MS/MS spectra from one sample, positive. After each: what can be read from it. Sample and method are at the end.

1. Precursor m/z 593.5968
  124.1518 3.21
  141.8545 3.34
  309.3252 19.29 <C20H41N2+>
  310.3089 100.00 <C20H40NO+>
  311.3140 12.02
  327.3352 12.68
  486.5702 2.91
-> Tentatively CCCCCCCCCCCCCCCCCC(=O)NCCNC(=O)CCCCCCCCCCCCCCCCC or a related isomer (C38H76N2O2, [M+H]+). Likely class: Fatty Acyls. Estimated probability 0.52. Elutes at 221 s.
Candidates for C38H76N2O2 [M+H]+, with the chance of each: CCCCCCCCCCCCCCCCCC(=O)NCCNC(=O)CCCCCCCCCCCCCCCCC (49%); none of these (51%)

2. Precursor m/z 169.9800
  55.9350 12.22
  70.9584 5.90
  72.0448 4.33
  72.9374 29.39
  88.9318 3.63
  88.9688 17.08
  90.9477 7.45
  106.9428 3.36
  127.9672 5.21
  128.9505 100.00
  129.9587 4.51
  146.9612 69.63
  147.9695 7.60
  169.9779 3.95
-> Likely inorganic or metal-containing ion. Estimated probability 0.80. Elutes at 217 s.

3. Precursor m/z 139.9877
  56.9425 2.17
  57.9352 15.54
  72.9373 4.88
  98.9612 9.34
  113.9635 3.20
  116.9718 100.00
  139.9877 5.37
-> Likely inorganic or metal-containing ion. Estimated probability 0.80. Elutes at 222 s.

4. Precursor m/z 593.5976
  58.9702 3.74
  67.8977 4.69
  305.0746 5.49
  309.3259 28.25 <C20H41N2+>
  310.3094 100.00 <C20H40NO+>
  311.3136 19.59
  327.3372 9.13 <C20H43N2O+>
-> Tentatively CCCCCCCCCCCCCCCCCC(=O)NCCNC(=O)CCCCCCCCCCCCCCCCC or a related isomer (C38H76N2O2, [M+H]+). Likely class: Fatty Acyls. Estimated probability 0.52. Elutes at 180 s.
Candidates for C38H76N2O2 [M+H]+, with the chance of each: CCCCCCCCCCCCCCCCCC(=O)NCCNC(=O)CCCCCCCCCCCCCCCCC (49%); none of these (51%)

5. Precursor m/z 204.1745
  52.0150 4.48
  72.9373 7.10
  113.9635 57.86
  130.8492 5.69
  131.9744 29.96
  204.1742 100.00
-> Ion formula probably C14H22N+. Elutes at 197 s.

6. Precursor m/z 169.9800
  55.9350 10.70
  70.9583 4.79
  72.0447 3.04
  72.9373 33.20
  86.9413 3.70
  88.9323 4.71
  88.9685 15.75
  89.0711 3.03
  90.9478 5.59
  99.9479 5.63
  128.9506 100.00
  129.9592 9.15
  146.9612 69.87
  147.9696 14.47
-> Likely inorganic or metal-containing ion. Estimated probability 0.80. Elutes at 207 s.

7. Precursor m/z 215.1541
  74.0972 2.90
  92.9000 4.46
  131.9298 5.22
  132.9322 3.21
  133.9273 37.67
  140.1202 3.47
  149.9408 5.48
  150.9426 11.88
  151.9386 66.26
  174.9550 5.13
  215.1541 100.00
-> Likely inorganic or metal-containing ion. Estimated probability 0.80. Elutes at 179 s.

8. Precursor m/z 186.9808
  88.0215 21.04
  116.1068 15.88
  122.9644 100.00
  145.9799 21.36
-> Likely inorganic or metal-containing ion. Estimated probability 0.80. Elutes at 192 s.

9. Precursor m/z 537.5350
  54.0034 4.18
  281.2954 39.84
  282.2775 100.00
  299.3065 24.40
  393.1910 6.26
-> Composition C34H69N2O2+; not identified further. This scan alone may not settle the call. Elutes at 205 s.

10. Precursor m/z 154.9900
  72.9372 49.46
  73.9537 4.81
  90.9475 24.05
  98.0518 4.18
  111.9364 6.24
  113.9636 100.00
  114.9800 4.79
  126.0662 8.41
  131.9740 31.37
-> Likely inorganic or metal-containing ion. Estimated probability 0.80. Elutes at 216 s.

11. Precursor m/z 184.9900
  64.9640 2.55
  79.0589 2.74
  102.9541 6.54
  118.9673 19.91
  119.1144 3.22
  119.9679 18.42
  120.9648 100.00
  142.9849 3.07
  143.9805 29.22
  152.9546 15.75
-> Likely inorganic or metal-containing ion. Estimated probability 0.80. Elutes at 214 s.

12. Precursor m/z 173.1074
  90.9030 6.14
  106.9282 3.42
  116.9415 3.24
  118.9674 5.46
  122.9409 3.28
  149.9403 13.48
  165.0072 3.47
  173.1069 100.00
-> Likely inorganic or metal-containing ion. This scan alone may not settle the call. Estimated probability 0.78. Elutes at 202 s.

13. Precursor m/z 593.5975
  309.3253 36.82 <C20H41N2+>
  310.3092 100.00 <C20H40NO+>
  311.3132 12.15
  327.3367 23.85 <C20H43N2O+>
-> Tentatively CCCCCCCCCCCCCCCCCC(=O)NCCNC(=O)CCCCCCCCCCCCCCCCC or a related isomer (C38H76N2O2, [M+H]+). Estimated probability 0.52. Elutes at 201 s.
Candidates for C38H76N2O2 [M+H]+, with the chance of each: CCCCCCCCCCCCCCCCCC(=O)NCCNC(=O)CCCCCCCCCCCCCCCCC (49%); none of these (51%)

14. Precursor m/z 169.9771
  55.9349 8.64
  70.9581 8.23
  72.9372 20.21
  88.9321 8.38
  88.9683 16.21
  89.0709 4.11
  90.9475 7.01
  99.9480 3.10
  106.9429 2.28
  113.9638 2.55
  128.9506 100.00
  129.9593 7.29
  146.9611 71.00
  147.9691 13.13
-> Likely inorganic or metal-containing ion. Estimated probability 0.80. Elutes at 186 s.

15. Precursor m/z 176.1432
  134.0964 11.06 <C9H12N+ (loss of C3H6)>
  167.8794 1.92
  176.1431 100.00 <C12H18N+ precursor>
-> Composition C12H18N+; not identified further. This scan alone may not settle the call. Estimated probability 0.97. Elutes at 190 s.

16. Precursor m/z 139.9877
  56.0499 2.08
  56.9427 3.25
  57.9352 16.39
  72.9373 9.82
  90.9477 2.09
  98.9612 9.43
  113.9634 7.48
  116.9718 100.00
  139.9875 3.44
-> Likely inorganic or metal-containing ion. Estimated probability 0.80. Elutes at 181 s.

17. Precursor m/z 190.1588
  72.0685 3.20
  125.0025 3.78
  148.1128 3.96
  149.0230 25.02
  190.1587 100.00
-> Composition C13H20N+; not identified further. This scan alone may not settle the call. Elutes at 194 s.

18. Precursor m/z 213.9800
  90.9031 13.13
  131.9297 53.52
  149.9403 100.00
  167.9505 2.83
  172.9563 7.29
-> Likely inorganic or metal-containing ion. Estimated probability 0.80. Elutes at 180 s.

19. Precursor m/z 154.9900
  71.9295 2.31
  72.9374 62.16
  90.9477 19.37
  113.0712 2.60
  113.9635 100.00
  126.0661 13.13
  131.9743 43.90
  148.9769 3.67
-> Likely inorganic or metal-containing ion. Estimated probability 0.80. Elutes at 191 s.

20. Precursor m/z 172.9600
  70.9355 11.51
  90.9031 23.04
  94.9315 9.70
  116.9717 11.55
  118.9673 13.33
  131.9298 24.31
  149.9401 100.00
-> Likely inorganic or metal-containing ion. Estimated probability 0.80. Elutes at 193 s.

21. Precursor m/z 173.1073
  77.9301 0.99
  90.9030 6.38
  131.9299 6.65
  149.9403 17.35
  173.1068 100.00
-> Likely inorganic or metal-containing ion. This scan alone may not settle the call. Estimated probability 0.78. Elutes at 181 s.

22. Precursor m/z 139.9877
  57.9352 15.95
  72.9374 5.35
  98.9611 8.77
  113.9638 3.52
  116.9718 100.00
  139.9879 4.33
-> Likely inorganic or metal-containing ion. Estimated probability 0.80. Elutes at 202 s.

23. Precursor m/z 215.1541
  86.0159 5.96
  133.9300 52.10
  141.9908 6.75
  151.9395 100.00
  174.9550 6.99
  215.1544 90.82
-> Likely inorganic or metal-containing ion. Estimated probability 0.80. Elutes at 195 s.

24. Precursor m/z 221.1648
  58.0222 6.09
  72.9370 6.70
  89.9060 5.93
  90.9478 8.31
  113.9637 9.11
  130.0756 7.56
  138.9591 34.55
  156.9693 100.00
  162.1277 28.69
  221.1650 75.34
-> Likely inorganic or metal-containing ion. Estimated probability 0.80. Elutes at 181 s.

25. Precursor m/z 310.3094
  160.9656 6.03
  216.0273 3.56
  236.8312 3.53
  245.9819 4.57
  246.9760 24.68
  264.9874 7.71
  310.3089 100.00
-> Ion formula probably C20H40NO+. May be an in-source fragment. Elutes at 218 s.

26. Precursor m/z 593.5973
  309.3253 27.51 <C20H41N2+>
  310.3091 100.00 <C20H40NO+>
  311.3131 11.06
  327.3363 17.07 <C20H43N2O+>
-> Tentatively CCCCCCCCCCCCCCCCCC(=O)NCCNC(=O)CCCCCCCCCCCCCCCCC or a related isomer (C38H76N2O2, [M+H]+). Estimated probability 0.52. Elutes at 190 s.
Candidates for C38H76N2O2 [M+H]+, with the chance of each: CCCCCCCCCCCCCCCCCC(=O)NCCNC(=O)CCCCCCCCCCCCCCCCC (49%); none of these (51%)

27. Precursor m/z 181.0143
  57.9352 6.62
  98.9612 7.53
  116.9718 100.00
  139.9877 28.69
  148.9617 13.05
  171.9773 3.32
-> Likely inorganic or metal-containing ion. Estimated probability 0.80. Elutes at 208 s.

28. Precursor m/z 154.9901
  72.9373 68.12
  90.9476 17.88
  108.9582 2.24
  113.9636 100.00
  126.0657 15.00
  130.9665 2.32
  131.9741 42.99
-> Likely inorganic or metal-containing ion. Estimated probability 0.80. Elutes at 180 s.

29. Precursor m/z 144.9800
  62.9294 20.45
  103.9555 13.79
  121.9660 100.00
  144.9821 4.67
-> Likely inorganic or metal-containing ion. This scan alone may not settle the call. Estimated probability 0.78. Elutes at 213 s.

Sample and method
MS platform: Q Exactive
Study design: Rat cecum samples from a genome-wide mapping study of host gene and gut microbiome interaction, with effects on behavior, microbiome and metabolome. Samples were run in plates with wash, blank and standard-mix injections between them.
Run type: blank
Method: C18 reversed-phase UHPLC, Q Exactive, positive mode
Dataset: SEED - Rat Cecum
MassIVE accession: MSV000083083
